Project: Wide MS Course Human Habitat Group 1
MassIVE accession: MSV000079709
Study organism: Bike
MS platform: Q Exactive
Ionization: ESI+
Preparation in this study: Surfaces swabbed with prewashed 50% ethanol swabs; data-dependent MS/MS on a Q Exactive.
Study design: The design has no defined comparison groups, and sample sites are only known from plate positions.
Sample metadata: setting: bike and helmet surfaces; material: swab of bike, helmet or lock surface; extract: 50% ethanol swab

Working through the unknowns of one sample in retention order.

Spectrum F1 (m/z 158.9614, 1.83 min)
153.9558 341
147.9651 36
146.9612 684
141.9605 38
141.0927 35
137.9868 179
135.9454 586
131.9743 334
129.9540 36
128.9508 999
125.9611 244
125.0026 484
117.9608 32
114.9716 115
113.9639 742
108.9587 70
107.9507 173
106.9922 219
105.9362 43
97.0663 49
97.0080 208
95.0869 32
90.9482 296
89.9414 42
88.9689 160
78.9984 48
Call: Likely inorganic or metal-containing ion. Estimated probability 0.80.

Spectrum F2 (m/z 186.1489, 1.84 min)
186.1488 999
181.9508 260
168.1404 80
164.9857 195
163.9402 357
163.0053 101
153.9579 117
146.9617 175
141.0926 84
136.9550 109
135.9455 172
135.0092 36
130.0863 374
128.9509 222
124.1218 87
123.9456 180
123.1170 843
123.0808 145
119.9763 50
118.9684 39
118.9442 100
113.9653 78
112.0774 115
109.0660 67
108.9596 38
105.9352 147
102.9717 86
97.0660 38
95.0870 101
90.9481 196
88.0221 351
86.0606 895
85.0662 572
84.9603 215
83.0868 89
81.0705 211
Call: Losses from the precursor: C4H8 to 130.0863, C3H9NO2 to 95.0870. Composition C10H20NO2+; not identified further.

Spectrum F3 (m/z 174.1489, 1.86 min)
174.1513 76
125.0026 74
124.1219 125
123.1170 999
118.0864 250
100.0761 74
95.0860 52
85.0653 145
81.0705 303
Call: Losses from the precursor: C4H8 to 118.0864. Composition C9H20NO2+; not identified further.

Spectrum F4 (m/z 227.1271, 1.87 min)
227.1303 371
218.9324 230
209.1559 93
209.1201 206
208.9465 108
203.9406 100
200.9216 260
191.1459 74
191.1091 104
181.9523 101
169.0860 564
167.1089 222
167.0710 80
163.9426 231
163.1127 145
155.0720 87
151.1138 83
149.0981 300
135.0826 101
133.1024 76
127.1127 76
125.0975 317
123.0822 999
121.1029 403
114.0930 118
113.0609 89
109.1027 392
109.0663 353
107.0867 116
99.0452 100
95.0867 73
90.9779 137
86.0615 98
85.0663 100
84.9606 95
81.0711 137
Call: Losses from the precursor: CH2O2 + H2O to 163.1127. Best ion formula, uncertain: C12H19O4+. This scan alone may not settle the call. Some main peaks are unassigned, so the spectrum may be mixed.

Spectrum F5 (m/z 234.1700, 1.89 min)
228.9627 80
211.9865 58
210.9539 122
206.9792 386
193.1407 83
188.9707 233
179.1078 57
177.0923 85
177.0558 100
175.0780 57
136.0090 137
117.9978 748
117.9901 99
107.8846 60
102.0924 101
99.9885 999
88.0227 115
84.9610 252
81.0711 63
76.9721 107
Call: Best ion formula, uncertain: C11H24NO4+. Another ion of the same compound would help confirm this. Some main peaks are unassigned, so the spectrum may be mixed.

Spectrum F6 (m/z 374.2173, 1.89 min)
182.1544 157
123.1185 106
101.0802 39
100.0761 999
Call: Small ions: 100.0761 C5H10NO+. Ranked ion formulas (unconfirmed): C18H32NO7+ (score 0.28, explains 59%).

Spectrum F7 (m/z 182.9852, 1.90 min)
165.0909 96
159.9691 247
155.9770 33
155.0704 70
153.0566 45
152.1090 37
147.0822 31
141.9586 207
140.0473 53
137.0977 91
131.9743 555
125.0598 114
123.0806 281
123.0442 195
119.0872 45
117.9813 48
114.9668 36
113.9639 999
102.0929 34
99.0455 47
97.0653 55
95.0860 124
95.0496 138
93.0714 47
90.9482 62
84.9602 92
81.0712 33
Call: Probably not a sample metabolite as such: iron adduct ion, FeC5H7N2O2+. This scan alone may not settle the call. Estimated probability 0.92.

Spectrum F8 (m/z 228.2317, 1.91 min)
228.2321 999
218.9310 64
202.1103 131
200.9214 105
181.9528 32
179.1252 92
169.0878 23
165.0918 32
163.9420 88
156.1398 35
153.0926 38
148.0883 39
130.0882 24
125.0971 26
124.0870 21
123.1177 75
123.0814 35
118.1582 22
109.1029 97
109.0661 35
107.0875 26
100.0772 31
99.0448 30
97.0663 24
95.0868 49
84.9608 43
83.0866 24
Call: Likely inorganic or metal-containing ion. This scan alone may not settle the call. Estimated probability 0.78.
